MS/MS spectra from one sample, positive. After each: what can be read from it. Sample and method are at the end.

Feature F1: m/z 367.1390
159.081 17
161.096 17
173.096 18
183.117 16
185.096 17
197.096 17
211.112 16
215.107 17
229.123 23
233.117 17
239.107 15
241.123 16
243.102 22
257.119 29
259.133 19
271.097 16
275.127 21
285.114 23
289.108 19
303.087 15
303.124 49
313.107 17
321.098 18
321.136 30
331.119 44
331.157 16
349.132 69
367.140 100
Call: C18H23O8+; most likely C18H22O8 as [M+H]+. No structure assigned. Retention 4.0 min.
Annotated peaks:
- m/z 159.081 C11H11O+
- m/z 161.096 C11H13O+
- m/z 173.096 C12H13O+ (loss of C6H10O7)
- m/z 183.117 C14H15+ (loss of C4H8O8)
- m/z 185.096 C13H13O+ (loss of C5H10O7)
- m/z 197.096 C14H13O+ (loss of C4H10O7)
- m/z 211.112 C15H15O+ (loss of C3H8O7)
- m/z 215.107 C14H15O2+ (loss of C4H8O6)
- m/z 229.123 C15H17O2+ (loss of C3H6O6)
- m/z 233.117 C14H17O3+ (loss of C4H6O5)
- m/z 239.107 C16H15O2+ (loss of C2H8O6)
- m/z 241.123 C16H17O2+ (loss of C2H6O6)
- m/z 243.102 C15H15O3+ (loss of C3H8O5)
- m/z 257.119 C16H17O3+ (loss of C2H6O5)
- m/z 259.133 C16H19O3+ (loss of C2H4O5)
- m/z 271.097 C16H15O4+ (loss of C2H8O4)
- m/z 275.127 C16H19O4+ (loss of C2H4O4)
- m/z 285.114 C17H17O4+ (loss of CH6O4)
- m/z 289.108 C16H17O5+ (loss of C2H6O3)
- m/z 303.087 C16H15O6+ (loss of C2H8O2)
- m/z 303.124 C17H19O5+ (loss of CH2O2 + H2O)
- m/z 313.107 C18H17O5+ (loss of 3 H2O)
- m/z 321.098 C16H17O7+ (loss of C2H6O)
- m/z 331.119 C18H19O6+ (loss of 2 H2O)
- m/z 367.140 C18H23O8+ precursor

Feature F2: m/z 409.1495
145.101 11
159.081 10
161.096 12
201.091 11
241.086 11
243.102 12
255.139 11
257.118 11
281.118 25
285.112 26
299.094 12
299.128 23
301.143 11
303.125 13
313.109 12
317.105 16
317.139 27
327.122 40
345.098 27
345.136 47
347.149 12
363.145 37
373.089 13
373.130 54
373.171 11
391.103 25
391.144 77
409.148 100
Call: C20H25O9+; most likely C20H24O9 as [M+H]+. No structure assigned. Retention 4.0 min.
Structure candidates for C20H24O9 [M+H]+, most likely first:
- CC1C(=O)OC2C(O)C34C5CC(C(C)(C)C)C36CC(=O)OC6OC4(C(=O)O5)C12O 0.15
- CC1C(=O)OC2CC34C5OC(=O)C3(OC3OC(=O)C(O)C34C(C(C)(C)C)C5O)C21 0.06
- Eurycomanone, C=C1C(O)C2(O)OCC34C(CC5C(C)=CC(=O)C(O)C5(C)C23)OC(=O)C(O)C14O 0.06
- CC1=CC(=O)C(O)C2(C)C1CC1OC(=O)C(O)C3(O)C(C)C4(O)C(=O)OCC13C42 0.04
- none of these 0.69
Annotated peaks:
- m/z 145.101 C11H13+
- m/z 159.081 C11H11O+
- m/z 161.096 C11H13O+
- m/z 201.091 C13H13O2+
- m/z 241.086 C15H13O3+ (loss of C5H12O6)
- m/z 243.102 C15H15O3+ (loss of C5H10O6)
- m/z 255.139 C17H19O2+ (loss of C3H6O7)
- m/z 257.118 C16H17O3+ (loss of C4H8O6)
- m/z 281.118 C18H17O3+ (loss of C2H8O6)
- m/z 285.112 C17H17O4+ (loss of C3H8O5)
- m/z 299.128 C18H19O4+ (loss of C2H6O5)
- m/z 301.143 C18H21O4+ (loss of C2H4O5)
- m/z 303.125 C17H19O5+ (loss of C3H6O4)
- m/z 313.109 C18H17O5+ (loss of C2H8O4)
- m/z 317.139 C18H21O5+ (loss of C2H4O4)
- m/z 327.122 C19H19O5+ (loss of CH6O4)
- m/z 345.098 C18H17O7+ (loss of C2H8O2)
- m/z 345.136 C19H21O6+ (loss of CH2O2 + H2O)
- m/z 347.149 C19H23O6+ (loss of CH2O3)
- m/z 363.145 C19H23O7+ (loss of CH2O2)
- m/z 373.130 C20H21O7+ (loss of 2 H2O)
- m/z 409.148 C20H25O9+ precursor

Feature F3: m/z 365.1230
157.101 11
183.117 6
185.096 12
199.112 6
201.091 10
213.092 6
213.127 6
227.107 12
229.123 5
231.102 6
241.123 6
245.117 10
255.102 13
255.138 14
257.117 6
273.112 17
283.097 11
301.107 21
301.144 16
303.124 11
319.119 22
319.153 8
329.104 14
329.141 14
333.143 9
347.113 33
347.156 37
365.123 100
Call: Tentative composition C18H21O8+. Retention 4.0 min.
Annotated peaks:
- m/z 157.101 C12H13+
- m/z 183.117 C14H15+ (loss of C4H6O8)
- m/z 185.096 C13H13O+ (loss of C5H8O7)
- m/z 199.112 C14H15O+ (loss of C4H6O7)
- m/z 201.091 C13H13O2+ (loss of C5H8O6)
- m/z 213.092 C14H13O2+ (loss of C4H8O6)
- m/z 213.127 C15H17O+ (loss of C3H4O7)
- m/z 227.107 C15H15O2+ (loss of C3H6O6)
- m/z 229.123 C15H17O2+ (loss of C3H4O6)
- m/z 231.102 C14H15O3+ (loss of C4H6O5)
- m/z 241.123 C16H17O2+ (loss of C2H4O6)
- m/z 245.117 C15H17O3+ (loss of C3H4O5)
- m/z 255.102 C16H15O3+ (loss of C2H6O5)
- m/z 257.117 C16H17O3+ (loss of C2H4O5)
- m/z 273.112 C16H17O4+ (loss of C2H4O4)
- m/z 283.097 C17H15O4+ (loss of CH6O4)
- m/z 301.107 C17H17O5+ (loss of CH2O2 + H2O)
- m/z 303.124 C17H19O5+ (loss of CH2O3)
- m/z 319.119 C17H19O6+ (loss of CH2O2)
- m/z 329.104 C18H17O6+ (loss of 2 H2O)
- m/z 347.113 C18H19O7+ (loss of H2O)
- m/z 365.123 C18H21O8+ precursor

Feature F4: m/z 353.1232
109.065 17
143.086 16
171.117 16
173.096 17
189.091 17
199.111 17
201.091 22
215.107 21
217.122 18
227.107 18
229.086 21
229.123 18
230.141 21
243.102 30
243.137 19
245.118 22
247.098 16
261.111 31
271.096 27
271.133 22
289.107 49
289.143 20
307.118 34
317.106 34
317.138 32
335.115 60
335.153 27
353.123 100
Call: Tentative composition C17H21O8+. Retention 4.0 min.
Annotated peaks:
- m/z 109.065 C7H9O+
- m/z 143.086 C11H11+
- m/z 171.117 C13H15+ (loss of C4H6O8)
- m/z 173.096 C12H13O+ (loss of C5H8O7)
- m/z 189.091 C12H13O2+ (loss of C5H8O6)
- m/z 199.111 C14H15O+ (loss of C3H6O7)
- m/z 201.091 C13H13O2+ (loss of C4H8O6)
- m/z 215.107 C14H15O2+ (loss of C3H6O6)
- m/z 217.122 C14H17O2+ (loss of C3H4O6)
- m/z 227.107 C15H15O2+ (loss of C2H6O6)
- m/z 229.086 C14H13O3+ (loss of C3H8O5)
- m/z 229.123 C15H17O2+ (loss of C2H4O6)
- m/z 243.102 C15H15O3+ (loss of C2H6O5)
- m/z 245.118 C15H17O3+ (loss of C2H4O5)
- m/z 247.098 C14H15O4+ (loss of C3H6O4)
- m/z 261.111 C15H17O4+ (loss of C2H4O4)
- m/z 271.096 C16H15O4+ (loss of CH6O4)
- m/z 289.107 C16H17O5+ (loss of CH2O2 + H2O)
- m/z 307.118 C16H19O6+ (loss of CH2O2)
- m/z 353.123 C17H21O8+ precursor

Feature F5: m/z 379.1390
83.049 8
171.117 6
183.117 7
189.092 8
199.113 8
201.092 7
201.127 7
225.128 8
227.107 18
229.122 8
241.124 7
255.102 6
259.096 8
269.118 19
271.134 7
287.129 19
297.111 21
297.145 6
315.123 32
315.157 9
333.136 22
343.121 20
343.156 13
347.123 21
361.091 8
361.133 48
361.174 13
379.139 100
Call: Ion formula C19H23O8+; adduct and structure open. Retention 4.1 min.
Annotated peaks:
- m/z 83.049 C5H7O+
- m/z 171.117 C13H15+
- m/z 183.117 C14H15+ (loss of C5H8O8)
- m/z 189.092 C12H13O2+ (loss of C7H10O6)
- m/z 199.113 C14H15O+ (loss of C5H8O7)
- m/z 201.092 C13H13O2+ (loss of C6H10O6)
- m/z 201.127 C14H17O+ (loss of C5H6O7)
- m/z 225.128 C16H17O+ (loss of C3H6O7)
- m/z 227.107 C15H15O2+ (loss of C4H8O6)
- m/z 229.122 C15H17O2+ (loss of C4H6O6)
- m/z 255.102 C16H15O3+ (loss of C3H8O5)
- m/z 269.118 C17H17O3+ (loss of C2H6O5)
- m/z 271.134 C17H19O3+ (loss of C2H4O5)
- m/z 287.129 C17H19O4+ (loss of C2H4O4)
- m/z 297.111 C18H17O4+ (loss of CH6O4)
- m/z 315.123 C18H19O5+ (loss of CH2O2 + H2O)
- m/z 379.139 C19H23O8+ precursor

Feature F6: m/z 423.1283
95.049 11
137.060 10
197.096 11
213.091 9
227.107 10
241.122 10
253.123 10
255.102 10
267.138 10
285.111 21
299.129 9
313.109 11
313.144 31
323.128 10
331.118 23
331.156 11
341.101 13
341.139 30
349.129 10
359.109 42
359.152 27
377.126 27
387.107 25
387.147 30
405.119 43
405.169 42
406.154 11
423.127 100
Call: Likely metal adduct ion. Retention 4.0 min.

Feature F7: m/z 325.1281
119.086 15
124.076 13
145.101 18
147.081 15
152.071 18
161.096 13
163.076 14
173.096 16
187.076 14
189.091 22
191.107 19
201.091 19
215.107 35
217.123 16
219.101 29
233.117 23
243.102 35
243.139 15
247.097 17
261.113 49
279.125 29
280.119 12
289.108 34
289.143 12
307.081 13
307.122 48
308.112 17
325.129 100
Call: C16H21O7+; most likely C16H20O7 as [M+H]+. No structure assigned. Retention 4.0 min.
Annotated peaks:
- m/z 119.086 C9H11+
- m/z 145.101 C11H13+ (loss of C5H8O7)
- m/z 147.081 C10H11O+ (loss of C6H10O6)
- m/z 161.096 C11H13O+ (loss of C5H8O6)
- m/z 163.076 C10H11O2+ (loss of C6H10O5)
- m/z 173.096 C12H13O+ (loss of C4H8O6)
- m/z 187.076 C12H11O2+ (loss of C4H10O5)
- m/z 189.091 C12H13O2+ (loss of C4H8O5)
- m/z 191.107 C12H15O2+ (loss of C4H6O5)
- m/z 201.091 C13H13O2+ (loss of C3H8O5)
- m/z 215.107 C14H15O2+ (loss of C2H6O5)
- m/z 217.123 C14H17O2+ (loss of C2H4O5)
- m/z 219.101 C13H15O3+ (loss of C3H6O4)
- m/z 233.117 C14H17O3+ (loss of C2H4O4)
- m/z 243.102 C15H15O3+ (loss of CH6O4)
- m/z 247.097 C14H15O4+ (loss of C2H6O3)
- m/z 261.113 C15H17O4+ (loss of CH2O2 + H2O)
- m/z 289.108 C16H17O5+ (loss of 2 H2O)
- m/z 325.129 C16H21O7+ precursor

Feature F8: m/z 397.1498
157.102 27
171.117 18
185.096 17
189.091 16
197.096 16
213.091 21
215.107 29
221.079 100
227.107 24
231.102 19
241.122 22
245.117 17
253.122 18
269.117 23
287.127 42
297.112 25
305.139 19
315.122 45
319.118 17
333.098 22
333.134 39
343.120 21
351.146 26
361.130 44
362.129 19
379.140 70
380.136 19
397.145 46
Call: C19H25O9+; most likely C19H24O9 as [M+H]+. No structure assigned. Retention 4.1 min.
Annotated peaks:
- m/z 157.102 C12H13+
- m/z 171.117 C13H15+
- m/z 185.096 C13H13O+
- m/z 189.091 C12H13O2+
- m/z 197.096 C14H13O+
- m/z 213.091 C14H13O2+ (loss of C5H12O7)
- m/z 215.107 C14H15O2+ (loss of C5H10O7)
- m/z 227.107 C15H15O2+ (loss of C4H10O7)
- m/z 231.102 C14H15O3+ (loss of C5H10O6)
- m/z 241.122 C16H17O2+ (loss of C3H8O7)
- m/z 245.117 C15H17O3+ (loss of C4H8O6)
- m/z 253.122 C17H17O2+ (loss of C2H8O7)
- m/z 269.117 C17H17O3+ (loss of C2H8O6)
- m/z 287.127 C17H19O4+ (loss of C2H6O5)
- m/z 297.112 C18H17O4+ (loss of CH8O5)
- m/z 305.139 C17H21O5+ (loss of C2H4O4)
- m/z 315.122 C18H19O5+ (loss of CH6O4)
- m/z 319.118 C17H19O6+ (loss of C2H6O3)
- m/z 333.098 C17H17O7+ (loss of C2H8O2)
- m/z 333.134 C18H21O6+ (loss of CH2O2 + H2O)
- m/z 361.130 C19H21O7+ (loss of 2 H2O)
- m/z 379.140 C19H23O8+ (loss of H2O)
- m/z 397.145 C19H25O9+ precursor

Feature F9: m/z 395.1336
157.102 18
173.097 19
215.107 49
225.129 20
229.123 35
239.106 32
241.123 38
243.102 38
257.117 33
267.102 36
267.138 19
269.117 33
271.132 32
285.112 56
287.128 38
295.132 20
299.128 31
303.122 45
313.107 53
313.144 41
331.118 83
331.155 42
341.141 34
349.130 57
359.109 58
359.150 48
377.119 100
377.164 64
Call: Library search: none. No confident formula. Neutral losses: CH2O2 to 349.130, CH2O2 + H2O to 331.118. Small ions: 157.102 C12H13+. Retention 4.1 min.

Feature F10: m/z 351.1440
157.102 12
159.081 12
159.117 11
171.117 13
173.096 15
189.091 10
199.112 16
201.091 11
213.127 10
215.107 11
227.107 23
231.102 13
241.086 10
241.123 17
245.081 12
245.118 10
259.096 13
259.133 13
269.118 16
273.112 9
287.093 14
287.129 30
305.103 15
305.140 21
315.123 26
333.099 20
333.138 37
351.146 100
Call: C18H23O7+; most likely C18H22O7 as [M+H]+. No structure assigned. Retention 4.1 min.
Structure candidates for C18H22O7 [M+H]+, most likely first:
- CCc1oc(=O)cc2c1CC1OC(=O)C3(C)C(O)C(O)C(O)C2(C)C13 0.07
- CC(C)c1oc(=O)cc2c1C(O)C1OC(=O)C3CC(O)C(O)C2(C)C31 0.07
- none of these 0.86
Annotated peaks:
- m/z 157.102 C12H13+ (loss of C6H10O7)
- m/z 159.081 C11H11O+ (loss of C7H12O6)
- m/z 159.117 C12H15+ (loss of C6H8O7)
- m/z 171.117 C13H15+ (loss of C5H8O7)
- m/z 173.096 C12H13O+ (loss of C6H10O6)
- m/z 189.091 C12H13O2+ (loss of C6H10O5)
- m/z 199.112 C14H15O+ (loss of C4H8O6)
- m/z 201.091 C13H13O2+ (loss of C5H10O5)
- m/z 213.127 C15H17O+ (loss of C3H6O6)
- m/z 215.107 C14H15O2+ (loss of C4H8O5)
- m/z 227.107 C15H15O2+ (loss of C3H8O5)
- m/z 231.102 C14H15O3+ (loss of C4H8O4)
- m/z 241.086 C15H13O3+ (loss of C3H10O4)
- m/z 241.123 C16H17O2+ (loss of C2H6O5)
- m/z 245.081 C14H13O4+ (loss of C4H10O3)
- m/z 245.118 C15H17O3+ (loss of C3H6O4)
- m/z 259.096 C15H15O4+ (loss of C3H8O3)
- m/z 259.133 C16H19O3+ (loss of C2H4O4)
- m/z 269.118 C17H17O3+ (loss of CH6O4)
- m/z 273.112 C16H17O4+ (loss of C2H6O3)
- m/z 287.093 C16H15O5+ (loss of C2H8O2)
- m/z 287.129 C17H19O4+ (loss of CH2O2 + H2O)
- m/z 305.103 C16H17O6+ (loss of C2H6O)
- m/z 305.140 C17H21O5+ (loss of CH2O2)
- m/z 315.123 C18H19O5+ (loss of 2 H2O)
- m/z 351.146 C18H23O7+ precursor

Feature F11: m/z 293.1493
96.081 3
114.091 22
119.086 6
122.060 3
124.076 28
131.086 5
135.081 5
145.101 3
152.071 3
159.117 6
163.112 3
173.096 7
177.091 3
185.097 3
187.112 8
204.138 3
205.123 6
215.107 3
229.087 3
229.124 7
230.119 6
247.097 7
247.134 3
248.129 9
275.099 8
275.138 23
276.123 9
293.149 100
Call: C15H21N2O4+; most likely C15H20N2O4 as [M+H]+. No structure assigned. Retention 4.1 min.
Annotated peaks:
- m/z 96.081 C6H10N+ (loss of C9H11NO4)
- m/z 114.091 C6H12NO+ (loss of C9H9NO3)
- m/z 119.086 C9H11+ (loss of C6H10N2O4)
- m/z 122.060 C7H8NO+ (loss of C8H13NO3)
- m/z 124.076 C7H10NO+ (loss of C8H11NO3)
- m/z 131.086 C10H11+ (loss of C5H10N2O4)
- m/z 135.081 C9H11O+ (loss of C6H10N2O3)
- m/z 145.101 C11H13+ (loss of C4H8N2O4)
- m/z 152.071 C8H10NO2+ (loss of C7H11NO2)
- m/z 159.117 C12H15+ (loss of C3H6N2O4)
- m/z 163.112 C11H15O+ (loss of C4H6N2O3)
- m/z 173.096 C12H13O+ (loss of C3H8N2O3)
- m/z 177.091 C11H13O2+ (loss of C4H8N2O2)
- m/z 185.097 C13H13O+ (loss of C2H8N2O3)
- m/z 187.112 C13H15O+ (loss of C2H6N2O3)
- m/z 204.138 C13H18NO+ (loss of C2H3NO3)
- m/z 205.123 C13H17O2+ (loss of C2H4N2O2)
- m/z 215.107 C14H15O2+ (loss of CH6N2O2)
- m/z 230.119 C14H16NO2+ (loss of CH5NO2)
- m/z 247.097 C14H15O4+ (loss of CH6N2)
- m/z 248.129 C14H18NO3+ (loss of CH3NO)
- m/z 276.123 C15H18NO4+ (loss of NH3)
- m/z 293.149 C15H21N2O4+ precursor

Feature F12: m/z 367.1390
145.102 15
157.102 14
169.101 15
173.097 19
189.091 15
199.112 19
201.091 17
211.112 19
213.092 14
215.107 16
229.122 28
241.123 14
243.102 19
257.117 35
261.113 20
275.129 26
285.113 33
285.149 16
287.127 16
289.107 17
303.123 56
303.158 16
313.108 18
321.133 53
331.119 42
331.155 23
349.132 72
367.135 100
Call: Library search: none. No confident formula. Neutral losses: 2 H2O to 331.119, CH2O2 to 321.133, 3 H2O to 313.108, CH2O2 + H2O to 303.123. Small ions: 169.101 C13H13+, 145.102 C11H13+. Retention 4.2 min.

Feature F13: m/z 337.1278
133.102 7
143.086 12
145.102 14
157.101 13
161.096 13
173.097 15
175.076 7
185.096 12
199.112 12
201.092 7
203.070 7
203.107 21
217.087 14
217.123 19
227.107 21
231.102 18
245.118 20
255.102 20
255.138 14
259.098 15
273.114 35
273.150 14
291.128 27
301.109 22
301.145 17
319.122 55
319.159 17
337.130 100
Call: Tentative composition C17H21O7+. Retention 4.0 min.
Annotated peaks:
- m/z 133.102 C10H13+
- m/z 143.086 C11H11+ (loss of C6H10O7)
- m/z 145.102 C11H13+ (loss of C6H8O7)
- m/z 157.101 C12H13+ (loss of C5H8O7)
- m/z 161.096 C11H13O+ (loss of C6H8O6)
- m/z 173.097 C12H13O+ (loss of C5H8O6)
- m/z 175.076 C11H11O2+ (loss of C6H10O5)
- m/z 185.096 C13H13O+ (loss of C4H8O6)
- m/z 199.112 C14H15O+ (loss of C3H6O6)
- m/z 201.092 C13H13O2+ (loss of C4H8O5)
- m/z 203.070 C12H11O3+ (loss of C5H10O4)
- m/z 203.107 C13H15O2+ (loss of C4H6O5)
- m/z 217.087 C13H13O3+ (loss of C4H8O4)
- m/z 217.123 C14H17O2+ (loss of C3H4O5)
- m/z 227.107 C15H15O2+ (loss of C2H6O5)
- m/z 231.102 C14H15O3+ (loss of C3H6O4)
- m/z 245.118 C15H17O3+ (loss of C2H4O4)
- m/z 255.102 C16H15O3+ (loss of CH6O4)
- m/z 259.098 C15H15O4+ (loss of C2H6O3)
- m/z 337.130 C17H21O7+ precursor

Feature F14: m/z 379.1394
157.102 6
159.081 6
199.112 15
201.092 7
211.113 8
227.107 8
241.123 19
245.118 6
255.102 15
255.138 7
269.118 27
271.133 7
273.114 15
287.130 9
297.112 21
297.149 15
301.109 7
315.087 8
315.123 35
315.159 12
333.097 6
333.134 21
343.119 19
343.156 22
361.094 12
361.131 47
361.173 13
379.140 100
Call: Ion formula C19H23O8+; adduct and structure open. Retention 4.0 min.
Annotated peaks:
- m/z 157.102 C12H13+
- m/z 159.081 C11H11O+
- m/z 199.112 C14H15O+ (loss of C5H8O7)
- m/z 201.092 C13H13O2+ (loss of C6H10O6)
- m/z 211.113 C15H15O+ (loss of C4H8O7)
- m/z 227.107 C15H15O2+ (loss of C4H8O6)
- m/z 241.123 C16H17O2+ (loss of C3H6O6)
- m/z 245.118 C15H17O3+ (loss of C4H6O5)
- m/z 255.102 C16H15O3+ (loss of C3H8O5)
- m/z 255.138 C17H19O2+ (loss of C2H4O6)
- m/z 269.118 C17H17O3+ (loss of C2H6O5)
- m/z 271.133 C17H19O3+ (loss of C2H4O5)
- m/z 273.114 C16H17O4+ (loss of C3H6O4)
- m/z 287.130 C17H19O4+ (loss of C2H4O4)
- m/z 297.112 C18H17O4+ (loss of CH6O4)
- m/z 301.109 C17H17O5+ (loss of C2H6O3)
- m/z 315.087 C17H15O6+ (loss of C2H8O2)
- m/z 315.123 C18H19O5+ (loss of CH2O2 + H2O)
- m/z 333.097 C17H17O7+ (loss of C2H6O)
- m/z 333.134 C18H21O6+ (loss of CH2O2)
- m/z 343.119 C19H19O6+ (loss of 2 H2O)
- m/z 379.140 C19H23O8+ precursor

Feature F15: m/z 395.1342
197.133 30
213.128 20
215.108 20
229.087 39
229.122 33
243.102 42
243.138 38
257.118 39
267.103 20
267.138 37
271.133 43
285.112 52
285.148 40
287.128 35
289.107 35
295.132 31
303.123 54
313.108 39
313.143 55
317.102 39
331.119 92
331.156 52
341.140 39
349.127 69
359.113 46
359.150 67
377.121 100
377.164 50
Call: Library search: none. No confident formula. Neutral losses: 2 H2O to 359.113, CH2O2 + H2O to 331.119. Retention 4.2 min.

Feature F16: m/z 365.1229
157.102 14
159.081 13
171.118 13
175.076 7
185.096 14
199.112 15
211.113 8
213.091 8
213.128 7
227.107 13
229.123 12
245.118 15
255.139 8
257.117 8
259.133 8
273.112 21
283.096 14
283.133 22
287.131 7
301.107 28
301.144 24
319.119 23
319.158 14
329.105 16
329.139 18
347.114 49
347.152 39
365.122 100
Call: Tentative composition C18H21O8+. Retention 4.1 min.
Annotated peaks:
- m/z 157.102 C12H13+
- m/z 159.081 C11H11O+
- m/z 171.118 C13H15+ (loss of C5H6O8)
- m/z 175.076 C11H11O2+ (loss of C7H10O6)
- m/z 185.096 C13H13O+ (loss of C5H8O7)
- m/z 199.112 C14H15O+ (loss of C4H6O7)
- m/z 211.113 C15H15O+ (loss of C3H6O7)
- m/z 213.091 C14H13O2+ (loss of C4H8O6)
- m/z 213.128 C15H17O+ (loss of C3H4O7)
- m/z 227.107 C15H15O2+ (loss of C3H6O6)
- m/z 229.123 C15H17O2+ (loss of C3H4O6)
- m/z 245.118 C15H17O3+ (loss of C3H4O5)
- m/z 257.117 C16H17O3+ (loss of C2H4O5)
- m/z 259.133 C16H19O3+ (loss of C2H2O5)
- m/z 273.112 C16H17O4+ (loss of C2H4O4)
- m/z 283.096 C17H15O4+ (loss of CH6O4)
- m/z 301.107 C17H17O5+ (loss of CH2O2 + H2O)
- m/z 319.119 C17H19O6+ (loss of CH2O2)
- m/z 347.114 C18H19O7+ (loss of H2O)
- m/z 365.122 C18H21O8+ precursor

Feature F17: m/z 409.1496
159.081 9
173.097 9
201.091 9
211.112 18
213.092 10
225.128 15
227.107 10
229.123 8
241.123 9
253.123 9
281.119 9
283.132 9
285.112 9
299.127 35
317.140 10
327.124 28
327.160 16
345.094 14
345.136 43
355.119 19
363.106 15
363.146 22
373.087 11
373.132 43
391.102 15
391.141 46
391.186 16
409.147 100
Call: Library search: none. Formula candidates: C21H21N4O5+ (score 0.14, explains 78%). Neutral losses: H2O to 391.141, 3 H2O to 355.119. Retention 4.1 min.

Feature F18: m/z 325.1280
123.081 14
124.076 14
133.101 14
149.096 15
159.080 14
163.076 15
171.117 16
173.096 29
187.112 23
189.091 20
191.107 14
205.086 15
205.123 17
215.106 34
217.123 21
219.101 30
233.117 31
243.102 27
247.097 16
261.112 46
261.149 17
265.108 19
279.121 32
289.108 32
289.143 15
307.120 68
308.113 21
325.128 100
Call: C16H21O7+; most likely C16H20O7 as [M+H]+. No structure assigned. Retention 4.1 min.
Annotated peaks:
- m/z 123.081 C8H11O+
- m/z 133.101 C10H13+ (loss of C6H8O7)
- m/z 149.096 C10H13O+ (loss of C6H8O6)
- m/z 159.080 C11H11O+ (loss of C5H10O6)
- m/z 163.076 C10H11O2+ (loss of C6H10O5)
- m/z 171.117 C13H15+ (loss of C3H6O7)
- m/z 173.096 C12H13O+ (loss of C4H8O6)
- m/z 187.112 C13H15O+ (loss of C3H6O6)
- m/z 189.091 C12H13O2+ (loss of C4H8O5)
- m/z 191.107 C12H15O2+ (loss of C4H6O5)
- m/z 205.086 C12H13O3+ (loss of C4H8O4)
- m/z 205.123 C13H17O2+ (loss of C3H4O5)
- m/z 215.106 C14H15O2+ (loss of C2H6O5)
- m/z 217.123 C14H17O2+ (loss of C2H4O5)
- m/z 219.101 C13H15O3+ (loss of C3H6O4)
- m/z 233.117 C14H17O3+ (loss of C2H4O4)
- m/z 243.102 C15H15O3+ (loss of CH6O4)
- m/z 247.097 C14H15O4+ (loss of C2H6O3)
- m/z 261.112 C15H17O4+ (loss of CH2O2 + H2O)
- m/z 265.108 C14H17O5+ (loss of C2H4O2)
- m/z 289.108 C16H17O5+ (loss of 2 H2O)
- m/z 325.128 C16H21O7+ precursor

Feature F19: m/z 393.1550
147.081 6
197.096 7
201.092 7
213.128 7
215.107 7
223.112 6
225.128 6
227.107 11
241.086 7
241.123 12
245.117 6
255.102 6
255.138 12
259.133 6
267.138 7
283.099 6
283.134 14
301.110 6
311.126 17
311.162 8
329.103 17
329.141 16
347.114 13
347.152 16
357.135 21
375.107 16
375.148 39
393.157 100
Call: Tentative composition C20H25O8+. A better scan would help confirm this. Retention 4.2 min.
Structure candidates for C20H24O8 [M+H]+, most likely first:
- CC1=CC(=O)C(O)C2(C)C3C4(O)OCC35C(=CC(=O)OC5CC12O)C(C)C4O 0.07
- CC1=CC(=O)C(O)C2(C)C1CC1OC(=O)C(C)C(CC(=O)O)C13COC(=O)C23 0.03
- none of these 0.90
Annotated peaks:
- m/z 147.081 C10H11O+
- m/z 197.096 C14H13O+ (loss of C6H12O7)
- m/z 201.092 C13H13O2+ (loss of C7H12O6)
- m/z 213.128 C15H17O+ (loss of C5H8O7)
- m/z 215.107 C14H15O2+ (loss of C6H10O6)
- m/z 223.112 C16H15O+ (loss of C4H10O7)
- m/z 225.128 C16H17O+ (loss of C4H8O7)
- m/z 227.107 C15H15O2+ (loss of C5H10O6)
- m/z 241.086 C15H13O3+ (loss of C5H12O5)
- m/z 241.123 C16H17O2+ (loss of C4H8O6)
- m/z 245.117 C15H17O3+ (loss of C5H8O5)
- m/z 255.102 C16H15O3+ (loss of C4H10O5)
- m/z 255.138 C17H19O2+ (loss of C3H6O6)
- m/z 259.133 C16H19O3+ (loss of C4H6O5)
- m/z 267.138 C18H19O2+ (loss of C2H6O6)
- m/z 283.134 C18H19O3+ (loss of C2H6O5)
- m/z 329.103 C18H17O6+ (loss of C2H8O2)
- m/z 329.141 C19H21O5+ (loss of CH2O2 + H2O)
- m/z 347.114 C18H19O7+ (loss of C2H6O)
- m/z 357.135 C20H21O6+ (loss of 2 H2O)
- m/z 393.157 C20H25O8+ precursor

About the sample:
Source given for the study: environmental samples
Acquired on: Q-Exactive
Preparation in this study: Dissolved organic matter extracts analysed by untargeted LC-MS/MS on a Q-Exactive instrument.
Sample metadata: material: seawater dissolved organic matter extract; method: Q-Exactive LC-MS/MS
Title: DOM Scripps Pier - 02162016
